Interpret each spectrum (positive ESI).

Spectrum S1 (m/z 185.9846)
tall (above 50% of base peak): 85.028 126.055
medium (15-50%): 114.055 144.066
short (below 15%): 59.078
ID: Reads as iron adduct ion (FeC5H8NO3+). A better scan would help confirm this. (p = 0.89). RT 5.3 min.

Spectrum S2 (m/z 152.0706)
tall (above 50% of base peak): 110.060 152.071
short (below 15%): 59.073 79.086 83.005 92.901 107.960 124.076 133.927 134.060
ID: [M+H]+ of C8H9NO2, probably Acetaminophen, CC(=O)Nc1ccc(O)cc1. (p = 0.72). RT 5.4 min.
Candidates for C8H9NO2 [M+H]+, with the chance of each: Acetaminophen, CC(=O)Nc1ccc(O)cc1: 0.72; something else: 0.28
Assigned peaks: 152.071 = precursor; 134.060 = C8H8NO+ (H2O lost); 124.076 = C7H10NO+ (CO lost); 110.060 = C6H8NO+ (C2H2O lost)

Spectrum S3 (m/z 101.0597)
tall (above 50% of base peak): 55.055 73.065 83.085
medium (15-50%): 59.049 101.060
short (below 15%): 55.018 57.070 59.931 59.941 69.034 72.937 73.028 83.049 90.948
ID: Ion C5H9O2+, likely [M+H]+ of C5H8O2; structure open. (p = 0.99). RT 5.4 min.
Candidates for C5H8O2 [M+H]+, with the chance of each: Methyl methacrylate, C=C(C)C(=O)OC: 0.26; Tiglic acid, CC=C(C)C(=O)O: 0.05; something else: 0.69
Assigned peaks: 101.060 = precursor; 83.049 = C5H7O+ (H2O lost); 73.065 = C4H9O+ (CO lost); 69.034 = C4H5O+ (CH4O lost); 59.049 = C3H7O+ (C2H2O lost); 57.070 = C4H9+ (CO2 lost); 55.055 = C4H7+ (CH2O2 lost)

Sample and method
Organism: Homo sapiens
Preparation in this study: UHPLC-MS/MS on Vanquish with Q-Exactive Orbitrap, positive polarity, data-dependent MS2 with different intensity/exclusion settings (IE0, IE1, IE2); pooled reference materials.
This injection: material: breast milk; method: LC-MS/MS positive, data-dependent MS2 setting IE0
Data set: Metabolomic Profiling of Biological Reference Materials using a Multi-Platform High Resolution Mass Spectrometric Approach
Keywords: Metabolomics, Biofluid
